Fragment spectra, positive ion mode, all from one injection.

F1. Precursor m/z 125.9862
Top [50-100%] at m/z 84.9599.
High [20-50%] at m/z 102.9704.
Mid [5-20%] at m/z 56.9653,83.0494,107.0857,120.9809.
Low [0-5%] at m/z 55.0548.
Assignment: Reads as calcium adduct ion (CaC3H4NO2+). Confidence 0.65. Retention time: 2.9 min.

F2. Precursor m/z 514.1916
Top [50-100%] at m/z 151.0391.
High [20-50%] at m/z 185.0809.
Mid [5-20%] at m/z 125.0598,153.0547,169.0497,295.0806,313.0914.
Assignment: Tentatively COc1cc(C(=O)OCC2OC(Oc3cc(OC)c(OC)c(OC)c3)C(O)C(O)C2O)ccc1O or a related isomer (C23H28O12, [M+NH4]+). Confidence 0.53. Retention time: 2.9 min.
Structure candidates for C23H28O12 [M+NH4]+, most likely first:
COc1cc(C(=O)OCC2OC(Oc3cc(OC)c(OC)c(OC)c3)C(O)C(O)C2O)ccc1O 0.30
none of these 0.70
Assigned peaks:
313.0914: C14H17O8+
295.0806: C14H15O7+
185.0809: C9H13O4+
169.0497: C8H9O4+
153.0547: C8H9O3+
151.0391: C8H7O3+
125.0598: C7H9O2+

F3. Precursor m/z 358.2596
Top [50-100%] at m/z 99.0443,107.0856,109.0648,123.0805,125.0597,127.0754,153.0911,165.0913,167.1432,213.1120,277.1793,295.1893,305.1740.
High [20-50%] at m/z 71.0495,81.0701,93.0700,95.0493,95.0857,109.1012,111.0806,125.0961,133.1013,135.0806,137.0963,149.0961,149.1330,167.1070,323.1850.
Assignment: Likely formula C19H32O5 ([M+NH4]+, ion C19H36NO5+). Confidence 0.75. Retention time: 3.0 min.
Assigned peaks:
295.1893: C17H27O4+ (loss of C2H9NO)
277.1793: C17H25O3+ (loss of C2H11NO2)
213.1120: C11H17O4+ (loss of C8H19NO)
167.1432: C11H19O+ (loss of C8H17NO4)
167.1070: C10H15O2+ (loss of C9H21NO3)
165.0913: C10H13O2+ (loss of C9H23NO3)
153.0911: C9H13O2+
149.1330: C11H17+
149.0961: C10H13O+
137.0963: C9H13O+
127.0754: C7H11O2+
125.0597: C7H9O2+
111.0806: C7H11O+
109.1012: C8H13+
109.0648: C7H9O+
107.0856: C8H11+
99.0443: C5H7O2+
95.0857: C7H11+
95.0493: C6H7O+
93.0700: C7H9+
81.0701: C6H9+
71.0495: C4H7O+

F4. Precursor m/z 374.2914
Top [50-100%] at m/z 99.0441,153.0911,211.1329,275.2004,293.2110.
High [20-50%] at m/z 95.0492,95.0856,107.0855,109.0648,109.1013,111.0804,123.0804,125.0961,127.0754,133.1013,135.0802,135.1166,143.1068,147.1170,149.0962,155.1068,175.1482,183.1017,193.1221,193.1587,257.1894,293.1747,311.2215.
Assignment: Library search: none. Candidate ion formulas, none certain: C20H40NO5+ 0.30. By mass alone: 155.1068 C9H15O2+, 147.1170 C11H15+, 135.1166 C10H15+, 109.1013 C8H13+, 107.0855 C8H11+, 95.0856 C7H11+. Retention time: 3.0 min.

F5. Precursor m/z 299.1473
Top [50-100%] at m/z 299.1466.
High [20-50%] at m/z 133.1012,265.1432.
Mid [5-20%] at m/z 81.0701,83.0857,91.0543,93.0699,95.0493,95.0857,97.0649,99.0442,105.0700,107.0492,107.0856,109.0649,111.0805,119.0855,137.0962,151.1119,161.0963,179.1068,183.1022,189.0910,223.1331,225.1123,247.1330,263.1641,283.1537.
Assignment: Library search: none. Candidate ion formulas, none certain: C15H23O6+ 0.41. By mass alone: 151.1119 C10H15O+, 137.0962 C9H13O+, 119.0855 C9H11+, 107.0856 C8H11+, 105.0700 C8H9+, 99.0442 C5H7O2+, 95.0857 C7H11+, 95.0493 C6H7O+, 93.0699 C7H9+, 91.0543 C7H7+, 83.0857 C6H11+, 81.0701 C6H9+. Commonly read as 91.0543 (benzyl or tropylium), though other structures fit. Retention time: 3.0 min.

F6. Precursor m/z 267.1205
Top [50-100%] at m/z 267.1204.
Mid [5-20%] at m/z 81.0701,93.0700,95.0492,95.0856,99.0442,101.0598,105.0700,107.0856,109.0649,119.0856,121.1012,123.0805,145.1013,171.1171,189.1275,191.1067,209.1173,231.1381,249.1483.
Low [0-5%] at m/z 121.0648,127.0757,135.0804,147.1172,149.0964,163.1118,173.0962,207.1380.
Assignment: Likely formula C12H20O5 ([M+Na]+, ion C12H20NaO5+). Confidence 0.85. Retention time: 3.0 min.
Assigned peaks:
267.1204: C12H20NaO5+ precursor
209.1173: C12H17O3+ (loss of H3NaO2)
191.1067: C12H15O2+ (loss of H5NaO3)
173.0962: C12H13O+ (loss of H7NaO4)
163.1118: C11H15O+ (loss of CH5NaO4)
149.0964: C10H13O+ (loss of C2H7NaO4)
147.1172: C11H15+ (loss of CH5NaO5)
145.1013: C11H13+ (loss of CH7NaO5)
127.0757: C7H11O2+ (loss of C5H9NaO3)
121.0648: C8H9O+ (loss of C4H11NaO4)
119.0856: C9H11+ (loss of C3H9NaO5)
109.0649: C7H9O+ (loss of C5H11NaO4)
107.0856: C8H11+ (loss of C4H9NaO5)
105.0700: C8H9+ (loss of C4H11NaO5)
101.0598: C5H9O2+ (loss of C7H11NaO3)
99.0442: C5H7O2+ (loss of C7H13NaO3)
95.0856: C7H11+ (loss of C5H9NaO5)
95.0492: C6H7O+ (loss of C6H13NaO4)
93.0700: C7H9+ (loss of C5H11NaO5)
81.0701: C6H9+ (loss of C6H11NaO5)

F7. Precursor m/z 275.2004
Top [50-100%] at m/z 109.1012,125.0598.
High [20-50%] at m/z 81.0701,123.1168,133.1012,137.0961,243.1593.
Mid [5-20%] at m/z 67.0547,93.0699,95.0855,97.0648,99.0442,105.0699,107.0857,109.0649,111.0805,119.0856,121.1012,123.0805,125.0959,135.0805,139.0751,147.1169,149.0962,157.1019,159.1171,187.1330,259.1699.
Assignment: Likely formula C18H26O2 ([M+H]+, ion C18H27O2+). Confidence 0.82. Retention time: 3.0 min.
Structure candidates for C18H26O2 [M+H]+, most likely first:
CC(=O)C=CC=C(C)C=CC12OC1(C)CCCC2(C)C 0.15
CC(=O)C=CC=C(C)C=CC1=C(C)C(O)CCC1(C)C 0.06
none of these 0.79
Assigned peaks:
259.1699: C17H23O2+ (loss of CH4)
159.1171: C12H15+ (loss of C6H12O2)
157.1019: C12H13+ (loss of C6H14O2)
149.0962: C10H13O+ (loss of C8H14O)
147.1169: C11H15+ (loss of C7H12O2)
139.0751: C8H11O2+ (loss of C10H16)
137.0961: C9H13O+ (loss of C9H14O)
125.0598: C7H9O2+ (loss of C11H18)
123.1168: C9H15+ (loss of C9H12O2)
119.0856: C9H11+ (loss of C9H16O2)
111.0805: C7H11O+ (loss of C11H16O)
109.1012: C8H13+ (loss of C10H14O2)
109.0649: C7H9O+ (loss of C11H18O)
107.0857: C8H11+ (loss of C10H16O2)
105.0699: C8H9+ (loss of C10H18O2)
99.0442: C5H7O2+ (loss of C13H20)
97.0648: C6H9O+ (loss of C12H18O)
95.0855: C7H11+ (loss of C11H16O2)
93.0699: C7H9+ (loss of C11H18O2)
81.0701: C6H9+ (loss of C12H18O2)
67.0547: C5H7+

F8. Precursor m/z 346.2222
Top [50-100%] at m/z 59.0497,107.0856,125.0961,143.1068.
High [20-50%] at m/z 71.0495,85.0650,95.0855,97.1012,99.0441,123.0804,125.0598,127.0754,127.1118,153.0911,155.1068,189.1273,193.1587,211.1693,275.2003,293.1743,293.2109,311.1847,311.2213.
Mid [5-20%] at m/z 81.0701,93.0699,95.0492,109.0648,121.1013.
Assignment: Likely formula C17H28O6 ([M+NH4]+, ion C17H32NO6+). Confidence 0.85. Retention time: 3.0 min.
Assigned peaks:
311.1847: C17H27O5+ (loss of H2O + NH3)
293.1743: C17H25O4+ (loss of 2 H2O + NH3)
211.1693: C13H23O2+ (loss of C4H9NO4)
193.1587: C13H21O+ (loss of C4H11NO5)
189.1273: C13H17O+ (loss of C4H15NO5)
155.1068: C9H15O2+ (loss of C8H17NO4)
153.0911: C9H13O2+ (loss of C8H19NO4)
143.1068: C8H15O2+
127.1118: C8H15O+
127.0754: C7H11O2+
125.0598: C7H9O2+
109.0648: C7H9O+
107.0856: C8H11+
99.0441: C5H7O2+
97.1012: C7H13+
95.0855: C7H11+
95.0492: C6H7O+
93.0699: C7H9+
85.0650: C5H9O+
81.0701: C6H9+
71.0495: C4H7O+
59.0497: C3H7O+

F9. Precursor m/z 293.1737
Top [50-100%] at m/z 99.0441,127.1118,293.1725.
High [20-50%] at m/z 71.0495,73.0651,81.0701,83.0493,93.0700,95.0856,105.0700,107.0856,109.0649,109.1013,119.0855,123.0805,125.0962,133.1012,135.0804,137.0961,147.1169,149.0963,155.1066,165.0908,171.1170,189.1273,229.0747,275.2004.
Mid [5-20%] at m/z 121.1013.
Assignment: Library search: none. Candidate ion formulas, none certain: C17H25O4+ 0.85. If right, neutral C17H24O4, [M+H]+. If C17H25O4+: assigned ions: 189.1273 C13H17O+, 171.1170 C13H15+, 165.0908 C10H13O2+, 155.1066 C9H15O2+, 149.0963 C10H13O+, 147.1169 C11H15+, 137.0961 C9H13O+, 127.1118 C8H15O+, 119.0855 C9H11+, 109.1013 C8H13+, 109.0649 C7H9O+, 107.0856 C8H11+, 105.0700 C8H9+, 99.0441 C5H7O2+, 95.0856 C7H11+, 93.0700 C7H9+, 83.0493 C5H7O+, 81.0701 C6H9+, 73.0651 C4H9O+, 71.0495 C4H7O+. Precursor loses C6H10O4 to 147.1169. Retention time: 2.9 min.

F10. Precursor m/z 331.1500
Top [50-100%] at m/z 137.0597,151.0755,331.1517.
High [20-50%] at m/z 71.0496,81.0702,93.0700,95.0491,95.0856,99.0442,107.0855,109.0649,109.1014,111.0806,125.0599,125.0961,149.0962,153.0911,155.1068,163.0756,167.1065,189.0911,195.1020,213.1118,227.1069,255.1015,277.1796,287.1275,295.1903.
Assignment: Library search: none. Candidate ion formulas, none certain: C14H23N2O7+ 0.24. By mass alone: 125.0599 C7H9O2+, 111.0806 C7H11O+, 109.1014 C8H13+, 109.0649 C7H9O+, 107.0855 C8H11+, 99.0442 C5H7O2+, 95.0856 C7H11+, 93.0700 C7H9+, 81.0702 C6H9+, 71.0496 C4H7O+. Retention time: 3.1 min.

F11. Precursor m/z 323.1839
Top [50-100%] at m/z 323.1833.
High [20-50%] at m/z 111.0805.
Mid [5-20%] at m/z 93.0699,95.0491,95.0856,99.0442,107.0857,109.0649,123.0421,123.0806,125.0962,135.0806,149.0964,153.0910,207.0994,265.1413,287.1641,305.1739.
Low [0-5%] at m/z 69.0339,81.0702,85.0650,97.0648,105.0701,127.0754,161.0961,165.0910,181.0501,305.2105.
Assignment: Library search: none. No confident formula. Precursor loses H2O to 305.1739, 2 H2O to 287.1641. By mass alone: 149.0964 C10H13O+, 107.0857 C8H11+, 105.0701 C8H9+, 95.0856 C7H11+, 93.0699 C7H9+, 85.0650 C5H9O+, 81.0702 C6H9+, 69.0339 C4H5O+. Retention time: 2.9 min.

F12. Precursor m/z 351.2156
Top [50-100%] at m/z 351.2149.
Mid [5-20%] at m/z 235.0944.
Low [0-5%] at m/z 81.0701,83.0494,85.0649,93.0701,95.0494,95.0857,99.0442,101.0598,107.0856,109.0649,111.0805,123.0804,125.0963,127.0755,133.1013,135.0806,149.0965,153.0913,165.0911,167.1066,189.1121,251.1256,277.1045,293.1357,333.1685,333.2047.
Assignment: Tentative composition C18H32NaO5+. Confidence 0.61. Retention time: 3.1 min.
Assigned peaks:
351.2149: C18H32NaO5+ precursor
333.2047: C18H30NaO4+ (loss of H2O)
293.1357: C14H22NaO5+ (loss of C4H10)
251.1256: C12H20NaO4+ (loss of C6H12O)
235.0944: C11H16NaO4+ (loss of C7H16O)
189.1121: C9H17O4+ (loss of C9H15NaO)
167.1066: C10H15O2+ (loss of C8H17NaO3)
165.0911: C10H13O2+ (loss of C8H19NaO3)
153.0913: C9H13O2+ (loss of C9H19NaO3)
149.0965: C10H13O+
127.0755: C7H11O2+
111.0805: C7H11O+
109.0649: C7H9O+
107.0856: C8H11+
101.0598: C5H9O2+
99.0442: C5H7O2+
95.0857: C7H11+
95.0494: C6H7O+
93.0701: C7H9+
85.0649: C5H9O+
83.0494: C5H7O+
81.0701: C6H9+

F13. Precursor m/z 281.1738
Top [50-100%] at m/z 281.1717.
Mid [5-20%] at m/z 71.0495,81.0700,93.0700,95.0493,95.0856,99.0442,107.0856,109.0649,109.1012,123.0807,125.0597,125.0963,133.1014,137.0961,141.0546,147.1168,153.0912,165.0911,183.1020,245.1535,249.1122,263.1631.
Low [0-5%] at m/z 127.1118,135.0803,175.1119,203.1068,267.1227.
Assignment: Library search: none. No confident formula. Precursor loses H2O to 263.1631, 2 H2O to 245.1535. By mass alone: 147.1168 C11H15+, 109.1012 C8H13+, 107.0856 C8H11+, 99.0442 C5H7O2+, 95.0856 C7H11+, 95.0493 C6H7O+, 93.0700 C7H9+, 81.0700 C6H9+, 71.0495 C4H7O+. Retention time: 2.9 min.

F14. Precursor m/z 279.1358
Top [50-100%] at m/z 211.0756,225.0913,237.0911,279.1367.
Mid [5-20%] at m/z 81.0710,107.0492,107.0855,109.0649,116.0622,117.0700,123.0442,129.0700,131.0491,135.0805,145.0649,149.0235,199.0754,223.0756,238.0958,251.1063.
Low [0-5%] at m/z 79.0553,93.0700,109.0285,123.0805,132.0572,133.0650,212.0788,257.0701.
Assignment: Likely formula C19H18O2 ([M+H]+, ion C19H19O2+). Confidence 0.78. Retention time: 3.1 min.
Structure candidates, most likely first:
Oc1ccc2cc1Oc1ccc(cc1)CCC=CC=CC2 as [M+H]+ 0.26
Oc1ccc2cc1Oc1ccc(cc1)CCC=CC(O)CC2 as [M+H-H2O]+ 0.04
none of these 0.70
Assigned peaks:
279.1367: C19H19O2+ precursor
251.1063: C17H15O2+ (loss of C2H4)
237.0911: C16H13O2+ (loss of C3H6)
225.0913: C15H13O2+ (loss of C4H6)
223.0756: C15H11O2+ (loss of C4H8)
211.0756: C14H11O2+ (loss of C5H8)
199.0754: C13H11O2+ (loss of C6H8)
145.0649: C10H9O+ (loss of C9H10O)
133.0650: C9H9O+ (loss of C10H10O)
131.0491: C9H7O+ (loss of C10H12O)
129.0700: C10H9+ (loss of C9H10O2)
123.0442: C7H7O2+ (loss of C12H12)
117.0700: C9H9+ (loss of C10H10O2)
109.0649: C7H9O+ (loss of C12H10O)
109.0285: C6H5O2+ (loss of C13H14)
107.0855: C8H11+ (loss of C11H8O2)
107.0492: C7H7O+ (loss of C12H12O)
93.0700: C7H9+ (loss of C12H10O2)

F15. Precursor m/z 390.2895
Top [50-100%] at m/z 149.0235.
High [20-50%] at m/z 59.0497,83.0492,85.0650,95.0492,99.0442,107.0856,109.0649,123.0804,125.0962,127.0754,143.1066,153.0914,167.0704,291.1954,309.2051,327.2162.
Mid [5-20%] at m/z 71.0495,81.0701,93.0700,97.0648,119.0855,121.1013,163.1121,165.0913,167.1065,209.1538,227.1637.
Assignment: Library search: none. No confident formula. By mass alone: 163.1121 C11H15O+, 119.0855 C9H11+, 109.0649 C7H9O+, 107.0856 C8H11+, 99.0442 C5H7O2+, 93.0700 C7H9+, 85.0650 C5H9O+, 81.0701 C6H9+, 71.0495 C4H7O+, 59.0497 C3H7O+. Retention time: 3.0 min.

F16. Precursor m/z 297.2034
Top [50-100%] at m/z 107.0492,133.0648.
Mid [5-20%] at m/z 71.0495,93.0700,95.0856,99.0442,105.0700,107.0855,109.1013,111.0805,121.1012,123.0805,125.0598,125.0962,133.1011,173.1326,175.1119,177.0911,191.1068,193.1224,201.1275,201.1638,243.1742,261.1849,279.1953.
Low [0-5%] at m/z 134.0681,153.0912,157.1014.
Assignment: Tentative composition C17H29O4+. Confidence 0.75. Retention time: 2.9 min.
Assigned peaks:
279.1953: C17H27O3+ (loss of H2O)
261.1849: C17H25O2+ (loss of 2 H2O)
243.1742: C17H23O+ (loss of 3 H2O)
201.1638: C15H21+ (loss of C2H8O4)
201.1275: C14H17O+ (loss of C3H12O3)
193.1224: C12H17O2+ (loss of C5H12O2)
157.1014: C12H13+ (loss of C5H16O4)
153.0912: C9H13O2+ (loss of C8H16O2)
133.0648: C9H9O+ (loss of C8H20O3)
125.0598: C7H9O2+ (loss of C10H20O2)
111.0805: C7H11O+ (loss of C10H18O3)
109.1013: C8H13+ (loss of C9H16O4)
107.0855: C8H11+ (loss of C9H18O4)
107.0492: C7H7O+ (loss of C10H22O3)
105.0700: C8H9+ (loss of C9H20O4)
99.0442: C5H7O2+ (loss of C12H22O2)
95.0856: C7H11+
93.0700: C7H9+
71.0495: C4H7O+

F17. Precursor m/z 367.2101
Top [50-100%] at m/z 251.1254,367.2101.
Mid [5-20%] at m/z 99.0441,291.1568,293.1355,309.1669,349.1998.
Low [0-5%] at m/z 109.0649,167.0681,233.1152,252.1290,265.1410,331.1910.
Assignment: Likely formula C18H32O6 ([M+Na]+, ion C18H32NaO6+). This ion alone may not settle the call. Confidence 0.72. Retention time: 3.0 min.
Assigned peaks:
367.2101: C18H32NaO6+ precursor
349.1998: C18H30NaO5+ (loss of H2O)
309.1669: C15H26NaO5+ (loss of C3H6O)
293.1355: C14H22NaO5+ (loss of C4H10O)
291.1568: C15H24NaO4+ (loss of C3H8O2)
265.1410: C13H22NaO4+ (loss of C5H10O2)
251.1254: C12H20NaO4+ (loss of C6H12O2)
233.1152: C12H18NaO3+ (loss of C6H14O3)
167.0681: C7H12NaO3+
109.0649: C7H9O+
99.0441: C5H7O2+

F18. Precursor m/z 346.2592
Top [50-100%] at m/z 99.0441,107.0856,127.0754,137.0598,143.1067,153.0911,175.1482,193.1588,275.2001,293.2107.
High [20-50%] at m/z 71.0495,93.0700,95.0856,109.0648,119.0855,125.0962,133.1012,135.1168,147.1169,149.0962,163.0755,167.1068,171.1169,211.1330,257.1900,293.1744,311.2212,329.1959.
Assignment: Likely formula C18H32O5 ([M+NH4]+, ion C18H36NO5+). Confidence 0.88. Retention time: 2.9 min.
Assigned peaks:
311.2212: C18H31O4+ (loss of H2O + NH3)
293.2107: C18H29O3+ (loss of 2 H2O + NH3)
275.2001: C18H27O2+ (loss of H9NO3)
257.1900: C18H25O+ (loss of H11NO4)
175.1482: C13H19+ (loss of C5H17NO5)
171.1169: C13H15+ (loss of C5H21NO5)
167.1068: C10H15O2+ (loss of C8H21NO3)
163.0755: C10H11O2+ (loss of C8H25NO3)
153.0911: C9H13O2+ (loss of C9H23NO3)
149.0962: C10H13O+ (loss of C8H23NO4)
147.1169: C11H15+ (loss of C7H21NO5)
143.1067: C8H15O2+
137.0598: C8H9O2+
135.1168: C10H15+
127.0754: C7H11O2+
119.0855: C9H11+
109.0648: C7H9O+
107.0856: C8H11+
99.0441: C5H7O2+
95.0856: C7H11+
93.0700: C7H9+
71.0495: C4H7O+

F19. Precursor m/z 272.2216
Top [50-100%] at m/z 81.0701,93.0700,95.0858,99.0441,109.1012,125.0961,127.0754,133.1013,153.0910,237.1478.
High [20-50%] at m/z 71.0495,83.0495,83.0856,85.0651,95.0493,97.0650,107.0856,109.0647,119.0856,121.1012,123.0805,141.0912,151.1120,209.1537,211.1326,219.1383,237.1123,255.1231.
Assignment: Likely formula C15H26O3 ([M+NH4]+, ion C15H30NO3+). Confidence 0.78. Retention time: 3.0 min.
Assigned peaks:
209.1537: C13H21O2+ (loss of C2H9NO)
141.0912: C8H13O2+ (loss of C7H17NO)
127.0754: C7H11O2+ (loss of C8H19NO)
119.0856: C9H11+ (loss of C6H19NO3)
109.1012: C8H13+ (loss of C7H17NO3)
109.0647: C7H9O+ (loss of C8H21NO2)
107.0856: C8H11+ (loss of C7H19NO3)
99.0441: C5H7O2+ (loss of C10H23NO)
97.0650: C6H9O+ (loss of C9H21NO2)
95.0858: C7H11+ (loss of C8H19NO3)
95.0493: C6H7O+ (loss of C9H23NO2)
93.0700: C7H9+ (loss of C8H21NO3)
85.0651: C5H9O+ (loss of C10H21NO2)
83.0856: C6H11+ (loss of C9H19NO3)
83.0495: C5H7O+ (loss of C10H23NO2)
81.0701: C6H9+ (loss of C9H21NO3)
71.0495: C4H7O+

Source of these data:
Species: Homo sapiens
Acquired on: Q Exactive
Study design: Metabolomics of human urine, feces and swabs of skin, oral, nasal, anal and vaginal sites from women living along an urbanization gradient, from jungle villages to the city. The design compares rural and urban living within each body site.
Sample metadata: clinical group: healthy; extract: ethanol-water (9:1); method: C18 positive ESI, Q Exactive; material: arm skin
Dataset: Amerindians UrbanizationGradient
Keywords: feces, urine, skin, urban
